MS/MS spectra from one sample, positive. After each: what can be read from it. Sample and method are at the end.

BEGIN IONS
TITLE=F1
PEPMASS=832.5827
184.0722 14 C5H15NO4P+
623.5125 1 C38H72O4P+
649.4784 1
649.5193 8
664.4738 3
687.4785 4
701.5666 2
723.5314 2 C42H76O7P+ loss of C6H7NO
724.5400 2 C45H75NO4P+ loss of C3H8O4
773.5109 15 C45H74O8P+ loss of C3H9N
774.5572 1
814.5739 2 C48H81NO7P+ loss of H2O
829.9053 1
832.5838 100 precursor
END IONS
C48H83NO8P+; most likely C48H82NO8P as [M+H]+. No structure assigned. (p = 0.89). It comes off at 5.4 min.

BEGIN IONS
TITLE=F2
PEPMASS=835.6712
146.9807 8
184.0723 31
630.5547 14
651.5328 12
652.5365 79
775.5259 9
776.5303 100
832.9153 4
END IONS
Ion formula probably C49H92N2O6P+. It comes off at 7.2 min.

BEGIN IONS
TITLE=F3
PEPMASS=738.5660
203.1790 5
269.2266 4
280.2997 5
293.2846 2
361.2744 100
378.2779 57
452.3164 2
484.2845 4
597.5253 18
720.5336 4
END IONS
Formula candidates: C46H76NO6+ 0.33. It comes off at 7.0 min.

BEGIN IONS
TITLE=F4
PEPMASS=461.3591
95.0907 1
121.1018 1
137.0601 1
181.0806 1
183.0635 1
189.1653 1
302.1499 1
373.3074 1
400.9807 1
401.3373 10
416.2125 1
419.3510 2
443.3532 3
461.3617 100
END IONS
Mass differences fit C2H4O2 to 401.3373. Fragments with one fitting formula: 121.1018 C9H13+. It comes off at 4.2 min.

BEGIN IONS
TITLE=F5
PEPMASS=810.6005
184.0726 20 C5H15NO4P+
185.0761 1
605.5388 1
625.5269 2
627.5169 4
627.5770 1
698.5297 2 C43H73NO4P+ loss of C3H12O4
750.4689 1
750.4933 2
751.4459 2
751.5239 4 C43H76O8P+ loss of C3H9N
760.4287 1
792.5893 25 C46H83NO7P+ loss of H2O
810.5941 100 precursor
END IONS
Ion formula probably C46H85NO8P+. (p = 0.63). It comes off at 5.1 min.

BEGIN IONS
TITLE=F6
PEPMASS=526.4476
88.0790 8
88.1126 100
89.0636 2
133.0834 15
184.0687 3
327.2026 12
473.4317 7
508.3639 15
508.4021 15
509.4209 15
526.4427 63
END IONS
Mass differences fit NH3 to 509.4209. Fragments with one fitting formula: 88.1126 C5H14N+. Formula candidates: C31H60NO5+ 0.65. It comes off at 4.1 min.

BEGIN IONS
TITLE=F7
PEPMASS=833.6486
184.0731 37
386.2854 12
392.3920 11
632.6418 21
649.5225 14
650.5209 48 C37H74NNaO4P+ loss of C10H17NO2
650.5854 56
650.6502 12
774.5071 28
774.5792 100 C44H82NNaO6P+ loss of C3H9N
774.6439 18
798.6682 19
804.1409 29
804.6304 13
END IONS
Likely the lipid SM 42:3;O2 (C47H91N2O6P, [M+Na]+). (p = 0.88). It comes off at 8.3 min.

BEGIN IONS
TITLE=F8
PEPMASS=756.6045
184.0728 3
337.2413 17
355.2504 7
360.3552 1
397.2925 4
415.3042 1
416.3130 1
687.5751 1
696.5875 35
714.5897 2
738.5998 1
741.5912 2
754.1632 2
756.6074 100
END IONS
Formula candidates: C43H82NO9+ 0.10. It comes off at 9.3 min.

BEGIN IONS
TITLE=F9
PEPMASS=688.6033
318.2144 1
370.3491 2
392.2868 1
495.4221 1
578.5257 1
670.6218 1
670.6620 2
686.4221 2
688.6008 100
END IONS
Ion formula C42H83KNO3+; adduct and structure open. This ion alone may not settle the call. It comes off at 9.0 min.

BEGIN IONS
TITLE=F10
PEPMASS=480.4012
88.1122 4
139.0757 4 C8H11O2+
165.0566 2
174.1483 8 C9H20NO2+
193.0853 2
289.2899 4 C21H37+ loss of C8H17NO4
307.2986 4 C21H39O+ loss of C8H15NO3
403.3576 3 C27H47O2+ loss of C2H7NO2
417.3743 4 C28H49O2+ loss of CH5NO2
427.3565 2 C29H47O2+ loss of 2 H2O + NH3
445.3679 57 C29H49O3+ loss of H2O + NH3
445.4013 2
463.3809 15 C29H51O4+ loss of NH3
480.4026 100 precursor
END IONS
C29H54NO4+; most likely C29H50O4 as [M+NH4]+. No structure assigned. (p = 0.80). It comes off at 5.0 min.
Structure candidates for C29H50O4 [M+NH4]+, most likely first: Alpha-Tocospiro A, CC(=O)C1(O)C(C)=C(C)C(=O)C12CCC(C)(CCCC(C)CCCC(C)CCCC(C)C)O2: 0.18; CC1=C(C)C(=O)C2(CCC(C)(O)CCCC(C)CCCC(C)CCCC(C)C)OC2(C)C1=O: 0.12; CC(=O)C12OC(C)(CCCC(C)CCCC(C)CCCC(C)C)CCC1(O)C(=O)C(C)=C2C: 0.07; something else: 0.63

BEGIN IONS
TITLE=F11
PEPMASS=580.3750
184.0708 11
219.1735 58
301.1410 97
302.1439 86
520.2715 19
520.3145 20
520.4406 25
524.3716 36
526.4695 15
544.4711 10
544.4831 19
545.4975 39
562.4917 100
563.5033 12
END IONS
No annotation. It comes off at 3.3 min.

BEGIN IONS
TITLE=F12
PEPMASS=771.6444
184.0732 100 C5H15NO4P+
185.0762 11
342.3083 2
343.3129 2
628.5380 9
629.5413 8
630.5453 42
END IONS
Tentatively the lipid SM 39:2;O2 (C44H87N2O6P, [M+H]+). (p = 0.56). It comes off at 7.0 min.

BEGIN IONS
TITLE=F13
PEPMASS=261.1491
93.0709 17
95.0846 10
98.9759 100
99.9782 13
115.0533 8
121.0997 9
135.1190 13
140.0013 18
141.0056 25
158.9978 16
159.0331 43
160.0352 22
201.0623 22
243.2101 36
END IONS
Fragments with one fitting formula: 93.0709 C7H9+. It comes off at 8.8 min.

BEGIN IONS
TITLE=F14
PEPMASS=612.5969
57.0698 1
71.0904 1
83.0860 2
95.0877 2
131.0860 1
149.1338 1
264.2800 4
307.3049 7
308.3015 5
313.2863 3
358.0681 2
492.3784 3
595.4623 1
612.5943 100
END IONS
Fragments with one fitting formula: 131.0860 C10H11+, 83.0860 C6H11+, 57.0698 C4H9+. It comes off at 8.9 min.

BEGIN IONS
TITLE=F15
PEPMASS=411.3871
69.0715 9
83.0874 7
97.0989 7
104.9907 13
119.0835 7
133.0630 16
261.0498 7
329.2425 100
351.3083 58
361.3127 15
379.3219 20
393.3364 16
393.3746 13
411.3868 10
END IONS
Mass differences fit H2O to 393.3746. It comes off at 3.3 min.

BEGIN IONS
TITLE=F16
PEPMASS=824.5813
184.0733 8 C5H15NO4P+
219.1746 1 C15H23O+
623.5012 1
624.5023 1
641.5122 9
723.5386 1
765.4420 1
765.5045 11 C43H74O9P+ loss of C3H9N
806.5696 10 C46H81NO8P+ loss of H2O
821.8804 1
821.9459 1
824.5799 100 precursor
END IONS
Tentatively the lipid PC 38:5;O (C46H82NO9P, [M+H]+). (p = 0.58). It comes off at 5.3 min.

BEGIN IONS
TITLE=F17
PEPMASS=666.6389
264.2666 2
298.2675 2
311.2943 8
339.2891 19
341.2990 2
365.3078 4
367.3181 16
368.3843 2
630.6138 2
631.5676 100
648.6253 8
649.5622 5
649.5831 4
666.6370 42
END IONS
Ion formula C42H84NO4+; adduct and structure open. It comes off at 8.5 min.

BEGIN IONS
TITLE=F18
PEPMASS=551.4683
265.2173 24 C17H29O2+
277.2159 6 C18H29O2+
283.2248 5 C17H31O3+
347.3303 5 C24H43O+
351.2267 5
399.3709 6
417.3688 6
491.2648 8
491.3388 9
497.4458 35
515.4454 31 C34H59O3+ loss of 2 H2O
533.4559 100 C34H61O4+ loss of H2O
533.4934 7
551.4672 81 precursor
END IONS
Ion formula probably C34H63O5+. (p = 0.56). It comes off at 3.2 min.

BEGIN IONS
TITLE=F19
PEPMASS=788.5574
146.9817 7 C2H5NaO4P+
184.0730 86
185.0760 23
186.0779 24
187.0802 5
583.5103 5 C39H67O3+
605.4901 23
729.4839 100 C41H71NaO7P+ loss of C3H9N
745.4820 4
END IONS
Likely the lipid PC O-36:5 (C44H80NO7P, [M+Na]+). (p = 0.88). It comes off at 6.7 min.

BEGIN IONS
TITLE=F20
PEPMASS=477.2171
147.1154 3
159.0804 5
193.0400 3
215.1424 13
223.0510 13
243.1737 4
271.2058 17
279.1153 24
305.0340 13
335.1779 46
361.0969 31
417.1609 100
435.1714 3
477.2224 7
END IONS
Formula candidates: C31H29N2O3+ 0.18. It comes off at 4.6 min.

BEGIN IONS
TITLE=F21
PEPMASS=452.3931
89.0600 16
133.0844 14
177.1130 5
239.1488 92 C10H23O6+
317.1937 3
351.2571 7
417.3651 34
435.3690 67 C24H51O6+ loss of NH3
452.3911 100 precursor
END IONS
[M+NH4]+ of C24H50O6; a weak lead is CCCCCCCCCCCCCCOCCOCCOCCOCCOCCO or something close to it. (p = 0.51). It comes off at 3.5 min.
Structure candidates for C24H50O6 [M+NH4]+, most likely first: CCCCCCCCCCCCCCOCCOCCOCCOCCOCCO: 0.25; CCCCCCCCCCCCC(C)OCCOCCOCCOCCOCCO (in silico): 0.05; something else: 0.70

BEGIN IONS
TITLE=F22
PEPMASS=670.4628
119.0848 29 C9H11+
385.2976 4
413.3279 2
519.3685 4 C31H51O6+ loss of C9H13NO
533.3420 2
533.3802 3
653.4424 100 C40H61O7+ loss of NH3
670.4695 49 precursor
END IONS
C40H64NO7+; most likely C40H60O7 as [M+NH4]+. No structure assigned. (p = 0.79). It comes off at 5.5 min.
Structure candidates for C40H60O7 [M+NH4]+, most likely first: CCCCCCCCCCCCCCCCCC(=O)OCC(O)C1OC(c2ccc(C)cc2)OC2COC(c3ccc(C)cc3)OC21: 0.30; CCCCCCCCCCCCCCCCCC(=O)OCC(O)C1OC(c2ccc(C)c(C)c2)OC2COC(c3ccccc3)OC21 (in silico): 0.03; CCCCCCCCCCCCCCCC(=O)OCC(O)C1OC(c2ccc(CC)cc2)OC2COC(c3ccc(CC)cc3)OC21 (in silico): 0.03; something else: 0.64

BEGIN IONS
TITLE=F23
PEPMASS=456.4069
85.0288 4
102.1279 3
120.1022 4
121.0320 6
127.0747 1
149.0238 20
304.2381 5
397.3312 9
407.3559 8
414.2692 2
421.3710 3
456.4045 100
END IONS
Ion formula probably C27H54NO4+. It comes off at 3.4 min.

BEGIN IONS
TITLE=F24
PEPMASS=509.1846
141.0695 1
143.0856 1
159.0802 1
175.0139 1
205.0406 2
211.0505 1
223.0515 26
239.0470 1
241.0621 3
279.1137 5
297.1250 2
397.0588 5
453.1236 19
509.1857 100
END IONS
Reads as metal adduct ion. (p = 0.66). It comes off at 4.7 min.

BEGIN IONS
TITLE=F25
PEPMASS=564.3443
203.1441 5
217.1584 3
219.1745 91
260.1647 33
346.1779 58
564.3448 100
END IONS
Formula candidates: C31H51NO6P+ 0.30. It comes off at 5.3 min.

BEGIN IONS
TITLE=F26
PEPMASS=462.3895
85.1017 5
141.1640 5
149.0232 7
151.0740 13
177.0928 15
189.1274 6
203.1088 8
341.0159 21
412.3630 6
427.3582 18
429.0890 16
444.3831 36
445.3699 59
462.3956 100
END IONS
Fragments with one fitting formula: 141.1640 C10H21+, 85.1017 C6H13+. It comes off at 5.7 min.

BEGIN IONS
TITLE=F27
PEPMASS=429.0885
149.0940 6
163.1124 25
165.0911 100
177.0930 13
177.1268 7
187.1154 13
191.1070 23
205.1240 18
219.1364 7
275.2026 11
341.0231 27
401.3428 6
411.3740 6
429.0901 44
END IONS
Fragments with one fitting formula: 163.1124 C11H15O+. It comes off at 9.2 min.

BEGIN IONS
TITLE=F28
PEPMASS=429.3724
88.1117 2
133.1004 3
137.0940 5
149.0941 4
165.0902 87 C10H13O2+
177.0896 4 C11H13O2+
179.1097 4
191.1066 3
205.1216 14 C13H17O2+
297.1646 2
373.3113 4 C25H41O2+ loss of C4H8
411.2559 2
411.3589 2
429.3715 100 precursor
END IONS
C29H49O2+; most likely C29H48O2 as [M+H]+. No structure assigned. (p = 0.80). It comes off at 5.2 min.
Structure candidates for C29H48O2 [M+H]+, most likely first: Cc1c(C)c2c(c(C)c1O)CCC(C)(C=CCC(C)CCCC(C)CCCC(C)C)O2: 0.19; Cc1c(C)c2c(c(C)c1O)CCC(C)(CCCC(C)CCCC(C)CCC1CC1C)O2: 0.05; C=C(C)C(CCC(C)CCCC(C)C)CCC1(C)CCc2c(C)c(O)c(C)c(C)c2O1: 0.04; CCCCCCCCCCCCCC=CCC1(C)CCc2c(C)c(O)c(C)c(C)c2O1: 0.03; something else: 0.69

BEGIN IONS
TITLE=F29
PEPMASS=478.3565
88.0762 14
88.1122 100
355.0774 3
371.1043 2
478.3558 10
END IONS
Fragments with one fitting formula: 88.1122 C5H14N+, 88.0762 C4H10NO+. Formula candidates: C25H52NO5S+ 0.26. It comes off at 4.4 min.

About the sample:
Preparation in this study: Serum lipid extraction.
Method: LC-QTOF positive mode
Run type: pooled QC
Data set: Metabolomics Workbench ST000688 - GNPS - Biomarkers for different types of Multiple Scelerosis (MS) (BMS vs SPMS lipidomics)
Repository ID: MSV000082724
